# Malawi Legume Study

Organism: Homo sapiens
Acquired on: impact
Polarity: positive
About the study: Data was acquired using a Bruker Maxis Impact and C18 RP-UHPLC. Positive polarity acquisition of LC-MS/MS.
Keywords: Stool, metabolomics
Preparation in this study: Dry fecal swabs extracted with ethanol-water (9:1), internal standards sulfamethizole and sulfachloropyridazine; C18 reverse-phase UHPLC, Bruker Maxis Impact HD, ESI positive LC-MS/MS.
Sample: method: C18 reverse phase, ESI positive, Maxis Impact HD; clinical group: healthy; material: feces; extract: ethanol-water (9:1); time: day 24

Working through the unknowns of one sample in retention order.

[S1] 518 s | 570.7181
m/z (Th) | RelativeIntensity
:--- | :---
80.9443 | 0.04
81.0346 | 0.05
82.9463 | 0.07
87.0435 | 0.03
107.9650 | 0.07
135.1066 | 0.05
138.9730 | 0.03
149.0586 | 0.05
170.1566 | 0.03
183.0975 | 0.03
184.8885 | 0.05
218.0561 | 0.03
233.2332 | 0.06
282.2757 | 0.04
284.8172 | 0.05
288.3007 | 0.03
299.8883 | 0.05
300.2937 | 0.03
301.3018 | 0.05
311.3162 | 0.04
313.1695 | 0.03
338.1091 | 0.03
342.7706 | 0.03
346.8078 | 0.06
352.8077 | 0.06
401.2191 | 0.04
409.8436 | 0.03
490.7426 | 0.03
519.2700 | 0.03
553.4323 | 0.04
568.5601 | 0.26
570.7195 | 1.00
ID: Small ions: 87.0435 C4H7O2+, 81.0346 C5H5O+.

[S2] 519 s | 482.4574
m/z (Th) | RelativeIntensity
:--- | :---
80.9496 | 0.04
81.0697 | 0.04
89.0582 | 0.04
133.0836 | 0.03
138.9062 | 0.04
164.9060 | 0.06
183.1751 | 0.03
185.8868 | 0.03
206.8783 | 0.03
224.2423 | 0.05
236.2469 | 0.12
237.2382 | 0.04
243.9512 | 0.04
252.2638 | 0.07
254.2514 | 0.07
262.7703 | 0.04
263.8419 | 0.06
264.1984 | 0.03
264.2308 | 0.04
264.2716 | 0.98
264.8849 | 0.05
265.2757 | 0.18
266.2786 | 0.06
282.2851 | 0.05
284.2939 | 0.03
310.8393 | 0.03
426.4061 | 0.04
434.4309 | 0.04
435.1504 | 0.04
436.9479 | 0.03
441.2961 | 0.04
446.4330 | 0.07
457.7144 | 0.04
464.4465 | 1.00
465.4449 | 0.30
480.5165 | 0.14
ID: Tentative composition C30H60NO3+. This ion alone may not settle the call. Some main peaks are unassigned, so the spectrum may be mixed.

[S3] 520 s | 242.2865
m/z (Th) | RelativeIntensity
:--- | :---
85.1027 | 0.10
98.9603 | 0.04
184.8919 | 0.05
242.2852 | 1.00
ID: Tentative composition C16H36N+. A better scan would help confirm this.

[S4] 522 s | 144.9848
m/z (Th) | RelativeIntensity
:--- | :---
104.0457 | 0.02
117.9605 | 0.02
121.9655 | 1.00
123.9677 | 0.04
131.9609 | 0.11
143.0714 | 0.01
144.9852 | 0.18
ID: Tentative composition C5H2N2NaS+. Some main peaks are unassigned, so the spectrum may be mixed.

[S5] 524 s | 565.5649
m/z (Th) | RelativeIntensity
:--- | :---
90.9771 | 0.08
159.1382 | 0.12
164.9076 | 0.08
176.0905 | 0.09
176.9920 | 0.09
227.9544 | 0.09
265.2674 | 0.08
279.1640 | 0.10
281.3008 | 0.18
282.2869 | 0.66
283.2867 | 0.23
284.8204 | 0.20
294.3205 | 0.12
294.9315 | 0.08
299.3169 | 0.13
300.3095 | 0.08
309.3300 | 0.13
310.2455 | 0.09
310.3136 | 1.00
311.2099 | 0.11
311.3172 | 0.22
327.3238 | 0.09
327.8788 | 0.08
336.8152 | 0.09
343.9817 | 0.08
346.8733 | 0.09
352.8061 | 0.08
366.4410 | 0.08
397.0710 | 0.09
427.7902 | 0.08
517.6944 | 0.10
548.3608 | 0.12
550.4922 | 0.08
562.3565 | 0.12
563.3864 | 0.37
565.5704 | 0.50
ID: Ion formula C36H73N2O2+; adduct and structure open. A better scan would help confirm this. Some main peaks are unassigned, so the spectrum may be mixed.

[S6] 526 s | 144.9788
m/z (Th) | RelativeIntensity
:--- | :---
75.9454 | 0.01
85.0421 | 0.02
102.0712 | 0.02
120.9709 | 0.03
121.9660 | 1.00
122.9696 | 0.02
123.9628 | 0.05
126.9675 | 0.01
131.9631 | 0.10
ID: Reads as inorganic or metal-containing ion. Estimated probability 0.80.

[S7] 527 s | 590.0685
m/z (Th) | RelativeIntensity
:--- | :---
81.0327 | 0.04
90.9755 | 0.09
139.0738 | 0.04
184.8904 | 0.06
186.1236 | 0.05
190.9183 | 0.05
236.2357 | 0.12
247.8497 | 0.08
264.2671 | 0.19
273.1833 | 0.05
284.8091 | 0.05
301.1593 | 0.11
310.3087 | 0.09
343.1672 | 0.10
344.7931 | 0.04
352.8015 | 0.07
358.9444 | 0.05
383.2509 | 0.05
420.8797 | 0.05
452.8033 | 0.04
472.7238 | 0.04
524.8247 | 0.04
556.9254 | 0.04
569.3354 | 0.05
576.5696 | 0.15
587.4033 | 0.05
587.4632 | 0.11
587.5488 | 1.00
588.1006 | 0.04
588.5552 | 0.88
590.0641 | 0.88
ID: Reads as inorganic or metal-containing ion. A better scan would help confirm this. Estimated probability 0.78.

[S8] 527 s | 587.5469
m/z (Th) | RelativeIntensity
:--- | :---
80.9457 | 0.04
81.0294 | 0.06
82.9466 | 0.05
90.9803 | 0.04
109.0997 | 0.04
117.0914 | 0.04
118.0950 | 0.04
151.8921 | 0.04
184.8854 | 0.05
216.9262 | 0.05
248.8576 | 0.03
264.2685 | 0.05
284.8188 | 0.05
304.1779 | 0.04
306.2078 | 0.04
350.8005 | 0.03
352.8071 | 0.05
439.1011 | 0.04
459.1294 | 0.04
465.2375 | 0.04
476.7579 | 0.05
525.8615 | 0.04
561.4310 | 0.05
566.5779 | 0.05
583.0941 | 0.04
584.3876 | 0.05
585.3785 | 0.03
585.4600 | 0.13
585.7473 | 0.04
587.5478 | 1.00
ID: Tentative composition C36H72N2NaO2+. This ion alone may not settle the call.

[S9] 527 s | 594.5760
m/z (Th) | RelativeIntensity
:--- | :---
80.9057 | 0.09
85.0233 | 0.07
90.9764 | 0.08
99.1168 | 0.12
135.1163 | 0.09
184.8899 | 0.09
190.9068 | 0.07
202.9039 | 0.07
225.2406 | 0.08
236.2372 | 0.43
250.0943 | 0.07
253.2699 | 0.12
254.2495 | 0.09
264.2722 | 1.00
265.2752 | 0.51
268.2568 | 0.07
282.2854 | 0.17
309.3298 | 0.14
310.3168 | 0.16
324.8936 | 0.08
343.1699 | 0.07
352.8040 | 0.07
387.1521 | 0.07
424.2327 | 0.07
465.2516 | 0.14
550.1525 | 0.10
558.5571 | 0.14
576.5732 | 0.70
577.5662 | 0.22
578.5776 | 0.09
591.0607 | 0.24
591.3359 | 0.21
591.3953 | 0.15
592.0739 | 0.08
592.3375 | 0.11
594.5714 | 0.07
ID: Mass differences fit 2 H2O to 558.5571. Small ions: 99.1168 C7H15+.

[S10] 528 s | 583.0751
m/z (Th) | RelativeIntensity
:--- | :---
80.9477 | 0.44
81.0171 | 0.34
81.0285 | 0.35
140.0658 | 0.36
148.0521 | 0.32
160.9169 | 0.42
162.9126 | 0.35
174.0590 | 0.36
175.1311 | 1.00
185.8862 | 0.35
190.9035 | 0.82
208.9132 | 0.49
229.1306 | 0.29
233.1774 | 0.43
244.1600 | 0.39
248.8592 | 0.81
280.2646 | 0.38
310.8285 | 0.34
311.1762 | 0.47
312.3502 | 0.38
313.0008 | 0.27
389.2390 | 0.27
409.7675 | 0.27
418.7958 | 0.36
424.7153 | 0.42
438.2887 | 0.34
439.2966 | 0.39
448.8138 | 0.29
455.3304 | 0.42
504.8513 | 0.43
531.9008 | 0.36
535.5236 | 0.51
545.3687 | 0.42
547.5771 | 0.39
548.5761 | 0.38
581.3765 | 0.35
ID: Reads as inorganic or metal-containing ion. A better scan would help confirm this. Estimated probability 0.73.

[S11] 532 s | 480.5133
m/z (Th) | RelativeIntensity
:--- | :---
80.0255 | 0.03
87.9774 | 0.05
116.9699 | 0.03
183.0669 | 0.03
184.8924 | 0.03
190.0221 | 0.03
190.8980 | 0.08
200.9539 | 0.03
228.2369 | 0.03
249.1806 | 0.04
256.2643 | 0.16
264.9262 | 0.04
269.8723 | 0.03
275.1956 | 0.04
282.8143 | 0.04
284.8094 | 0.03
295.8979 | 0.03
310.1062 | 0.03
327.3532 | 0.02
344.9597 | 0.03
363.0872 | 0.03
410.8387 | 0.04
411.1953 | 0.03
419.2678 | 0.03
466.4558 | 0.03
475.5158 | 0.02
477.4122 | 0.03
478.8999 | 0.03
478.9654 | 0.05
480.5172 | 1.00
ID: Tentative composition C32H66NO+. A better scan would help confirm this.

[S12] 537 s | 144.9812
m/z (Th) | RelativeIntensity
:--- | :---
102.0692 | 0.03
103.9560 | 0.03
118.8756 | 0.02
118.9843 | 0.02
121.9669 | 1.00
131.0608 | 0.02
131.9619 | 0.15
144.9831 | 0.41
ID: Reads as inorganic or metal-containing ion. Estimated probability 0.80.

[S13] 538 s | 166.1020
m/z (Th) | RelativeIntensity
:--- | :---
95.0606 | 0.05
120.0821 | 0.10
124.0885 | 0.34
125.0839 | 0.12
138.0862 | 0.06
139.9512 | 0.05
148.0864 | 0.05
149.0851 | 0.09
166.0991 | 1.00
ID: Unknown.

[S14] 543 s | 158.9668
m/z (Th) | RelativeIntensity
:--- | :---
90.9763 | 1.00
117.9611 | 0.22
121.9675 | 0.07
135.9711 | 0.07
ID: Reads as inorganic or metal-containing ion. Estimated probability 0.80.

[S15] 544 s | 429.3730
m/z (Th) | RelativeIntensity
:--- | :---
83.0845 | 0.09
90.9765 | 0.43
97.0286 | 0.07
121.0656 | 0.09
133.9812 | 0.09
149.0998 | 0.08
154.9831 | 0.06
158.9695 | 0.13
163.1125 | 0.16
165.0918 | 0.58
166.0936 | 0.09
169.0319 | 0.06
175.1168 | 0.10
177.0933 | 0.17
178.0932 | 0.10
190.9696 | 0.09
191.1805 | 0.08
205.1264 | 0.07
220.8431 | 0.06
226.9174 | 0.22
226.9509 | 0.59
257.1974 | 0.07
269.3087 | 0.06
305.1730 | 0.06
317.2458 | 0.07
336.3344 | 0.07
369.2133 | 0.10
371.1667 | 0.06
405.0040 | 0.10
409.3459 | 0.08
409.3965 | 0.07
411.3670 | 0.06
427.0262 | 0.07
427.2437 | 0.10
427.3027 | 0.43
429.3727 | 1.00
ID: Tentative composition C29H49O2+. Some main peaks are unassigned, so the spectrum may be mixed.

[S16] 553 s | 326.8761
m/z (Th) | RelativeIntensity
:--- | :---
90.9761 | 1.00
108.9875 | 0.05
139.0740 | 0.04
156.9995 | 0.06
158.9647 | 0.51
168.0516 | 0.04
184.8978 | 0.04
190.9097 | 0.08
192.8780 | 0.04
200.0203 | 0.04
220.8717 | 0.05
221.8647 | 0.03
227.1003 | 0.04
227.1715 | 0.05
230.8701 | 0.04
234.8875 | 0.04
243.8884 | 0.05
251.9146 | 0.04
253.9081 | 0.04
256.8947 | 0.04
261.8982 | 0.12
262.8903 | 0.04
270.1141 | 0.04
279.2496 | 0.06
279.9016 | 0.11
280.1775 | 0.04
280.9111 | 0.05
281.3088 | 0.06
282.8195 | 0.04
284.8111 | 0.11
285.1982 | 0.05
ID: Reads as salt cluster ion (C2H6O6Cl2Na4K+). A better scan would help confirm this. Estimated probability 0.94.
